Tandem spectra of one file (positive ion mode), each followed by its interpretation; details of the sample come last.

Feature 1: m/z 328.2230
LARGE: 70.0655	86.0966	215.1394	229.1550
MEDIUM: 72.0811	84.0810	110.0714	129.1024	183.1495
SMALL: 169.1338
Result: Assigned ions: 229.1550 C11H21N2O3+, 215.1394 C10H19N2O3+, 70.0655 C4H8N+. [M+H]+ of C16H29N3O4; a weak lead is CCC(C)C(NC(=O)C1CCCN1C(=O)C(N)C(C)C)C(=O)O or something close to it. Confidence 0.52. Retention 2.1 min.
Chance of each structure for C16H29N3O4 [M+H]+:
  Ile-Pro-Val, CCC(C)C(N)C(=O)N1CCCC1C(=O)NC(C(=O)O)C(C)C 0.28
  Leu-Pro-Val, CC(C)CC(N)C(=O)N1CCCC1C(=O)NC(C(=O)O)C(C)C 0.10
  CCC(C)C(NC(=O)C1CCCN1C(=O)C(N)C(C)C)C(=O)O 0.03
  not listed 0.59

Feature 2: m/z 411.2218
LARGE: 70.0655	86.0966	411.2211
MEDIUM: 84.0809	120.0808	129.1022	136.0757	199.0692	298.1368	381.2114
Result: Losses from the precursor: CH2O to 381.2114. Low-mass fragments fit 136.0757 C8H10NO+, 120.0808 C8H10N+, 86.0966 C5H12N+, 84.0809 C5H10N+, 70.0655 C4H8N+. Often a marker: 136.0757 (tyrosine immonium), 120.0808 (phenylalanine immonium), 86.0966 (leucine or isoleucine immonium); isomers are possible. No confident formula. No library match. Retention 2.1 min.

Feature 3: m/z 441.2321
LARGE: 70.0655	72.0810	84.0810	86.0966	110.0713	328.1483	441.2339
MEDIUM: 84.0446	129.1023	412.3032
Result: Assigned ions: 328.1483 C12H23N3NaO6+, 86.0966 C5H12N+, 84.0810 C5H10N+, 70.0655 C4H8N+. Ion formula probably C18H34N4NaO7+. Confidence 0.51. Retention 2.1 min.

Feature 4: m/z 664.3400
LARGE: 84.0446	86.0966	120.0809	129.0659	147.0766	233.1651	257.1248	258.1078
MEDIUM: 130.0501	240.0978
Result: Low-mass fragments fit 147.0766 C5H11N2O3+, 130.0501 C5H8NO3+, 129.0659 C5H9N2O2+, 120.0809 C8H10N+, 86.0966 C5H12N+, 84.0446 C4H6NO+. Often a marker: 120.0809 (phenylalanine immonium), 86.0966 (leucine or isoleucine immonium), 84.0446 (glutamate or glutamine fragment); isomers are possible. Ranked ion formulas (unconfirmed): C28H50N5O13+ (score 0.11, explains 100%). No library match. Retention 2.1 min.

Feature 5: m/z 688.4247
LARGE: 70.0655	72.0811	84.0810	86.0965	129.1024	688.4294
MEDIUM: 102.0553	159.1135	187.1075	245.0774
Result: Fragments: 86.0965 C5H12N+, 84.0810 C5H10N+, 72.0811 C4H10N+, 70.0655 C4H8N+. Ion formula probably C31H58N7O10+. Confidence 0.67. Retention 2.1 min.

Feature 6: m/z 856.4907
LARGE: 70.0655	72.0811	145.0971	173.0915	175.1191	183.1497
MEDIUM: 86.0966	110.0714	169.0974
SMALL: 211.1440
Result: Likely formula C37H65N11O12 ([M+H]+, ion C37H66N11O12+). Confidence 0.73. Retention 2.1 min.

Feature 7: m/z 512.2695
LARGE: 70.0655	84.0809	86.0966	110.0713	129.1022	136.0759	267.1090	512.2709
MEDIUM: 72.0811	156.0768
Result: Peaks explained: 267.1090 C11H15N4O4+, 136.0759 C8H10NO+, 110.0713 C5H8N3+, 86.0966 C5H12N+, 84.0809 C5H10N+, 70.0655 C4H8N+. Ion formula probably C21H39N5NaO8+. Confidence 0.69. Retention 2.1 min.

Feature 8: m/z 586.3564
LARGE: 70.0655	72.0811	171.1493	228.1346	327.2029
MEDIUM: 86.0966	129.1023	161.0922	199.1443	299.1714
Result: Peaks explained: 228.1346 C10H18N3O3+, 171.1493 C9H19N2O+, 72.0811 C4H10N+, 70.0655 C4H8N+. Likely formula C26H47N7O8 ([M+H]+, ion C26H48N7O8+). Confidence 0.71. Retention 2.1 min.

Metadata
Sample origin: Mus musculus
MS platform: Q Exactive
Extract: methanol-water (1:1)
Material: duodenum
Method: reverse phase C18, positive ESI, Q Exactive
Title: ABX 3D Mouse Plates 1-16
